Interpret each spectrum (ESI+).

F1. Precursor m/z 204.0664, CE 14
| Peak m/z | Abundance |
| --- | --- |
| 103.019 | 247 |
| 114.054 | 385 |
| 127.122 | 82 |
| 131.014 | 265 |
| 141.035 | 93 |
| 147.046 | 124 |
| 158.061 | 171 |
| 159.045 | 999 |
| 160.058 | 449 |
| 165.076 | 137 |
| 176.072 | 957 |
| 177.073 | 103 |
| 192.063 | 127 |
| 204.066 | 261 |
Losses from the precursor: CO to 176.072, CH3NO to 159.045, CH2O2 to 158.061. Low-mass fragments fit 114.054 C5H8NO2+. It comes off at 722 s.

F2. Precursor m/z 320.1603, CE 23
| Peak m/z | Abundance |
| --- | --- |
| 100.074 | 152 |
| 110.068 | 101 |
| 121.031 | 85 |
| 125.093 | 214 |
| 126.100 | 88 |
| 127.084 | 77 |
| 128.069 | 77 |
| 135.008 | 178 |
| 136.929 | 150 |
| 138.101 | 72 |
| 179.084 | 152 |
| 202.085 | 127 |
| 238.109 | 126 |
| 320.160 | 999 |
Low-mass fragments fit 138.101 C7H12N3+. It comes off at 724 s.

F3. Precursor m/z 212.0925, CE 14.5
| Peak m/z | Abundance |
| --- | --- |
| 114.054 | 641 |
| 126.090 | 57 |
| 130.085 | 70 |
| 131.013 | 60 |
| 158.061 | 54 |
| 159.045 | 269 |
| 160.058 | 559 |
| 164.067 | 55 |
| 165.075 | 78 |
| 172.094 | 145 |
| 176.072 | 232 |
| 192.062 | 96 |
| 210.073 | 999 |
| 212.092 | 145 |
Losses from the precursor: 2 H2O to 176.072. It comes off at 726 s.

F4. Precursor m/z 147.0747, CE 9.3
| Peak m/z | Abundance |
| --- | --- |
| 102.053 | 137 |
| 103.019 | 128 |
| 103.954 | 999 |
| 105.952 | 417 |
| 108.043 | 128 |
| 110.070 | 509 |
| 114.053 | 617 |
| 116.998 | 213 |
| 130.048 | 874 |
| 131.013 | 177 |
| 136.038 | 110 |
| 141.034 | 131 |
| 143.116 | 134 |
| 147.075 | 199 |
Losses from the precursor: NH3 to 130.048, CH3NO to 102.053. Ion formula probably C5H11N2O3+. This spectrum alone may not be enough to confirm it. Some main peaks are unassigned, so the spectrum may be mixed. It comes off at 729 s.

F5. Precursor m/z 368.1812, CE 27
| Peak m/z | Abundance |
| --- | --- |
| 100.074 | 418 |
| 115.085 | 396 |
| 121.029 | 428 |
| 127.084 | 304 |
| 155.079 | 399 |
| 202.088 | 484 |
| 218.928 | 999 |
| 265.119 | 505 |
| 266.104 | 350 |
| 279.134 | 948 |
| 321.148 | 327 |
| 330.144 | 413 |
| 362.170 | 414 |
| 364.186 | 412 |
Not annotated. It comes off at 730 s.

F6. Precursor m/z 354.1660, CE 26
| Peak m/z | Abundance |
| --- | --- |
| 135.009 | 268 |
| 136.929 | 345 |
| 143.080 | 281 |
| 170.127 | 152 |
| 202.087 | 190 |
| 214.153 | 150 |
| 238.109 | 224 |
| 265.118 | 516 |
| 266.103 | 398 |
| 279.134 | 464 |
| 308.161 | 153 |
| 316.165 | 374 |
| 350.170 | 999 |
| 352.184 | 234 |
Losses from the precursor: CH2O2 to 308.161, C2H5NO2 to 279.134. Low-mass fragments fit 170.127 C8H16N3O+, 143.080 C6H11N2O2+. It comes off at 731 s.

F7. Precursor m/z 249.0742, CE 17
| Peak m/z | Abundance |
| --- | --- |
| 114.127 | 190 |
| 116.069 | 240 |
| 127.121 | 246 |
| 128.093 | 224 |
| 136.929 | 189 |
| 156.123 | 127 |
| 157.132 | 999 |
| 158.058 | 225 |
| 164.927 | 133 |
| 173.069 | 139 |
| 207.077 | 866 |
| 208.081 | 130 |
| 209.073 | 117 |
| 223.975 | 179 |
Low-mass fragments fit 116.069 C5H10NO2+. It comes off at 732 s.

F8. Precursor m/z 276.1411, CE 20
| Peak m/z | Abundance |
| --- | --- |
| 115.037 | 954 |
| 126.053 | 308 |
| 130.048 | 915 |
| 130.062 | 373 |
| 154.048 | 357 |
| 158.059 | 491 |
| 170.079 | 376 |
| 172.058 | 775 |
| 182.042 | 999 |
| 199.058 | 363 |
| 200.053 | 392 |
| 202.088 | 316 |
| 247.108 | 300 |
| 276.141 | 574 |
Ion formula probably C12H22NO6+. This spectrum alone may not be enough to confirm it. It comes off at 736 s.

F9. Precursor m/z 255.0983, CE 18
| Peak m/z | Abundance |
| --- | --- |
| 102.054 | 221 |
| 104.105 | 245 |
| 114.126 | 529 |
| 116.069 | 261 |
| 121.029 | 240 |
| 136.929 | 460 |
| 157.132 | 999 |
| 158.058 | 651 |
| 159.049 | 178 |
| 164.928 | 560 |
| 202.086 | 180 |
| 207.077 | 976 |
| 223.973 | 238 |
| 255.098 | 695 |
Low-mass fragments fit 116.069 C5H10NO2+, 114.126 C7H16N+, 102.054 C4H8NO2+. It comes off at 736 s.

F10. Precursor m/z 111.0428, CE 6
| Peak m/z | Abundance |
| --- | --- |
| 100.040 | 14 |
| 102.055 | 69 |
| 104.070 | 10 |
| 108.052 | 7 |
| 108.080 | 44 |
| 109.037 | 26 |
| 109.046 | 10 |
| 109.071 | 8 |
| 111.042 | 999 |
Unassigned. It comes off at 738 s.

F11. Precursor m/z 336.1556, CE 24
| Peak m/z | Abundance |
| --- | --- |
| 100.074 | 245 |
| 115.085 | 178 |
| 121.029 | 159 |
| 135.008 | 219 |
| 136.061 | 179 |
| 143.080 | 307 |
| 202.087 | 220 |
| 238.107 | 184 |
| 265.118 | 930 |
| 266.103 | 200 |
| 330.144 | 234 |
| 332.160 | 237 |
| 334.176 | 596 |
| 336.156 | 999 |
Low-mass fragments fit 143.080 C6H11N2O2+, 115.085 C5H11N2O+. It comes off at 741 s.

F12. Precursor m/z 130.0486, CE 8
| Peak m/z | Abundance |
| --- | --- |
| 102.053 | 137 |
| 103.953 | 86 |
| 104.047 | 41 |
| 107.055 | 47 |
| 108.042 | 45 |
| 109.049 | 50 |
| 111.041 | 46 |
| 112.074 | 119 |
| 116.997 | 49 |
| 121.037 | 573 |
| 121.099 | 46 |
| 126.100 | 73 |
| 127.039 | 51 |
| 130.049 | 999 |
Losses from the precursor: CO to 102.053. Ion formula probably C5H8NO3+. It comes off at 743 s.

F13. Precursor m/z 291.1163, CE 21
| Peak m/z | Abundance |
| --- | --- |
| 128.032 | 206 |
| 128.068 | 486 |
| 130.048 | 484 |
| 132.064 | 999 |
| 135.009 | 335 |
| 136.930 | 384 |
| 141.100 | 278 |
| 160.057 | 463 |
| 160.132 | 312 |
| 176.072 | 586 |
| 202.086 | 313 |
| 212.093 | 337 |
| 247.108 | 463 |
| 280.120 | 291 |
Ion formula C11H19N2O7+; adduct and structure open. Another ion of the same compound would help confirm this. It comes off at 746 s.

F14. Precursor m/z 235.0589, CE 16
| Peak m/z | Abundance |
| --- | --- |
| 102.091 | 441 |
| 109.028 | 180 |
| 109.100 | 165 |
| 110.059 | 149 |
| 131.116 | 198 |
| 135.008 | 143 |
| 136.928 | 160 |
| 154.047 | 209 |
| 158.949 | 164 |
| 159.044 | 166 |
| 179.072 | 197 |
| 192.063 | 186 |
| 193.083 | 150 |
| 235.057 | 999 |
Low-mass fragments fit 109.028 C6H5O2+. It comes off at 752 s.

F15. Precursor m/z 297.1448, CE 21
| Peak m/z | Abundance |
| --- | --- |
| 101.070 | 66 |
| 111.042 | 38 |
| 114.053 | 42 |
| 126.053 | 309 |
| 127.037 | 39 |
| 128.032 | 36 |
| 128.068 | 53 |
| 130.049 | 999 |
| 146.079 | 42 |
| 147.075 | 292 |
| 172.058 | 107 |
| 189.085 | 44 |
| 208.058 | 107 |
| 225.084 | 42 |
Low-mass fragments fit 147.075 C5H11N2O3+, 130.049 C5H8NO3+, 101.070 C4H9N2O+. Ranked ion formulas (unconfirmed): C11H25N2O5S+ (score 0.20, explains 62%). It comes off at 752 s.

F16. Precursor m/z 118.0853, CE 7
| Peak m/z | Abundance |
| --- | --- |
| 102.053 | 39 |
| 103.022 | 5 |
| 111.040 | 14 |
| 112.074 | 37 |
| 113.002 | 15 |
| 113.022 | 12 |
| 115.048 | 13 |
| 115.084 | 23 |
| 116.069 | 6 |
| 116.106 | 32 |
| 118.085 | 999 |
Ion formula C5H12NO2+; adduct and structure open. It comes off at 753 s.

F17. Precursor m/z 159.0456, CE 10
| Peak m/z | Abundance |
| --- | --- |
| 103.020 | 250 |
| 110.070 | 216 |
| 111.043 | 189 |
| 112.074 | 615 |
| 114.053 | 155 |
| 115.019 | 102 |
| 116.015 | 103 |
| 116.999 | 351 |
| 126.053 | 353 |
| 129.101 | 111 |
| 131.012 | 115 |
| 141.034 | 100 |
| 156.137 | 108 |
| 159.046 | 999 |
Losses from the precursor: H2O to 141.034, C3H6 to 116.999, CH4S to 111.043. Low-mass fragments fit 110.070 C5H8N3+. It comes off at 755 s.

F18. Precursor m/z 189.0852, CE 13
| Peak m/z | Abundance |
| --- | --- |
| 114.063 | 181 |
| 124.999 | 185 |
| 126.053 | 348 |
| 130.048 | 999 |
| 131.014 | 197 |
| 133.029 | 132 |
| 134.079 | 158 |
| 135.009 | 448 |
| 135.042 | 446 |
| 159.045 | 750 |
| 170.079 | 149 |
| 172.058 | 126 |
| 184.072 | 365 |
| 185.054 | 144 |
Losses from the precursor: NH3 to 172.058. Low-mass fragments fit 134.079 C5H12NO3+, 130.048 C5H8NO3+. It comes off at 758 s.

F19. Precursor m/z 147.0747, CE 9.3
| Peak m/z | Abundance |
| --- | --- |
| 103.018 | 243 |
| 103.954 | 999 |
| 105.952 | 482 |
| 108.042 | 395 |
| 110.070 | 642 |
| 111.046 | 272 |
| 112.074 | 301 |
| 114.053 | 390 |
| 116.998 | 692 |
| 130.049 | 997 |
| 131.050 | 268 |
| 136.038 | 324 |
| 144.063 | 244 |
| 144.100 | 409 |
Losses from the precursor: NH3 to 130.049. Ion formula probably C5H11N2O3+. Another ion of the same compound would help confirm this. Some main peaks are unassigned, so the spectrum may be mixed. It comes off at 761 s.

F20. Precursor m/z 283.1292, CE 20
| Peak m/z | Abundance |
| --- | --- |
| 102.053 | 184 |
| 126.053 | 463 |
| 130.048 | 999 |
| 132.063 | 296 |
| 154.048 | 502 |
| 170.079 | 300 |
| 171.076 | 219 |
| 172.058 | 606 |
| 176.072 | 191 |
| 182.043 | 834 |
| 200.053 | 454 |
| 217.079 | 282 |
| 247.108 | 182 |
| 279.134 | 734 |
Losses from the precursor: 2 H2O to 247.108. Likely formula C10H22N2O5S ([M+H]+, ion C10H23N2O5S+). This scan alone may not settle the call. It comes off at 763 s.

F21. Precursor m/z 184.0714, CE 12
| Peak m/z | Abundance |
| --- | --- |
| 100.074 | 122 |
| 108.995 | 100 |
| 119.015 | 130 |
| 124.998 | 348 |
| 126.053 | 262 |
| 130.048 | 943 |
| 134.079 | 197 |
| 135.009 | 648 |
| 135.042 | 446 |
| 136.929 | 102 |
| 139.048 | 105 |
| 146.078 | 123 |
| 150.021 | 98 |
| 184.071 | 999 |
Losses from the precursor: C3H9N to 124.998. Ion formula C5H15NO4P+; adduct and structure open. This scan alone may not settle the call. It comes off at 764 s.

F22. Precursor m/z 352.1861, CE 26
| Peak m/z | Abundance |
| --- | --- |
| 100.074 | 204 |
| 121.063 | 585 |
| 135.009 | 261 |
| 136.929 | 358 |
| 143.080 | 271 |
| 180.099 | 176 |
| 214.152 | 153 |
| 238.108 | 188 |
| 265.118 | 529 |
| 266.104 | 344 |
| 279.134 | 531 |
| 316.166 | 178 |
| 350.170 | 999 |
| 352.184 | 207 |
Losses from the precursor: 2 H2O to 316.166. Low-mass fragments fit 143.080 C6H11N2O2+. It comes off at 766 s.

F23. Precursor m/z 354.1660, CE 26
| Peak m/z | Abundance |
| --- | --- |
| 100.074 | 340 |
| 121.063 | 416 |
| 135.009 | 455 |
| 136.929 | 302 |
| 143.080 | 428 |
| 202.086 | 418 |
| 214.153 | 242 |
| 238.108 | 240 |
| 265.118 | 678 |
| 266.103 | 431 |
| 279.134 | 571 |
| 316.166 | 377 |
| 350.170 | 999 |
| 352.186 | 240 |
Losses from the precursor: C2H5NO2 to 279.134. Low-mass fragments fit 143.080 C6H11N2O2+. It comes off at 766 s.

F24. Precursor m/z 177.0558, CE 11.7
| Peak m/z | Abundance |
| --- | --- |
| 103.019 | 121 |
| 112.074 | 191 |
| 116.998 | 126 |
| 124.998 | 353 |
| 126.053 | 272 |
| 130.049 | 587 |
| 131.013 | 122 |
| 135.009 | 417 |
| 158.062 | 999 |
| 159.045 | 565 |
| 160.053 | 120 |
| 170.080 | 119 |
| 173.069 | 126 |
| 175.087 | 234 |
Probably not a sample metabolite as such: aluminium adduct ion, AlC5H12NO4+. This scan alone may not settle the call. It comes off at 767 s.

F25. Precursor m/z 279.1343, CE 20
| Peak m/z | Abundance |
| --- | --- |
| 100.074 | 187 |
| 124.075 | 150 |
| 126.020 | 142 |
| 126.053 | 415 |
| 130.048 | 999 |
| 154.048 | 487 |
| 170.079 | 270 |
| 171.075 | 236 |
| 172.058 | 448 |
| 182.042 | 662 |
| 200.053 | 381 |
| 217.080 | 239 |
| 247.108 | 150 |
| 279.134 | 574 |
Losses from the precursor: CH4O to 247.108. Low-mass fragments fit 171.075 C7H11N2O3+, 130.048 C5H8NO3+. It comes off at 773 s.

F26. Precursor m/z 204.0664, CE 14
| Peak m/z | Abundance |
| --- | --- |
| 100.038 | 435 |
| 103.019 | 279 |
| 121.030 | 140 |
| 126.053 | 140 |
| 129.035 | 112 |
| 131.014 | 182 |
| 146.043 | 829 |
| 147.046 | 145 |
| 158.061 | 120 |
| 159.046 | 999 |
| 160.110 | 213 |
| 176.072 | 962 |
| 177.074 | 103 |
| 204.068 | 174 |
Losses from the precursor: CO to 176.072, CH3NO to 159.046, CH2O2 to 158.061, C2H5NO2 to 129.035. Low-mass fragments fit 100.038 C4H6NO2+. It comes off at 774 s.

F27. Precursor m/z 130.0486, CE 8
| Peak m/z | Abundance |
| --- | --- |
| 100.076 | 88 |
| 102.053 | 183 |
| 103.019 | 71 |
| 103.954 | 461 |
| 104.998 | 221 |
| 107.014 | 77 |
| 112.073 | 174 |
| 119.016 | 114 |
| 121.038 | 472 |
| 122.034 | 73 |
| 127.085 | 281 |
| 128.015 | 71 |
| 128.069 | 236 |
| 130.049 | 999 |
Losses from the precursor: CO to 102.053. Ion formula probably C5H8NO3+. It comes off at 775 s.

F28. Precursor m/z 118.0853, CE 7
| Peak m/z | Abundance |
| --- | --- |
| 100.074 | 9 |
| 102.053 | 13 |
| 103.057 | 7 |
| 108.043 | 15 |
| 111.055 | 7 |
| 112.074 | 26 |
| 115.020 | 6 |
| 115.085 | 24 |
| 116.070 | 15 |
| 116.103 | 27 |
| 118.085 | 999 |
Losses from the precursor: H2O to 100.074. Ion formula C5H12NO2+; adduct and structure open. This scan alone may not settle the call. It comes off at 779 s.

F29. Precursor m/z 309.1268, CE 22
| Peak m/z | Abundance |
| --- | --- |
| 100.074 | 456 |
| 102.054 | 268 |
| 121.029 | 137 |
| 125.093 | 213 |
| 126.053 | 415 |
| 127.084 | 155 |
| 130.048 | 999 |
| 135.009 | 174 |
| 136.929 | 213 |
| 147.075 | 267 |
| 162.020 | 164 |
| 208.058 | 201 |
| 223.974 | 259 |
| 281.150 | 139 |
Losses from the precursor: C6H10O5 to 147.075. Likely formula C11H20N2O8 ([M+H]+, ion C11H21N2O8+). Likely class: Carboxylic acids and derivatives. This scan alone may not settle the call. It comes off at 779 s.
Structure candidates for C11H20N2O8 [M+H]+, most likely first: 0.16 NC(=O)CCC(NC1OC(CO)C(O)C(O)C1O)C(=O)O | 0.03 NC(=O)CCC(NC(C=O)C(O)C(O)C(O)CO)C(=O)O (in silico) | 0.81 other

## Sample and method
Organism or sample type: Homo sapiens
Instrument: Agilent 6550 QTOF
Material: follicular fluid
Method: HILIC positive mode
Run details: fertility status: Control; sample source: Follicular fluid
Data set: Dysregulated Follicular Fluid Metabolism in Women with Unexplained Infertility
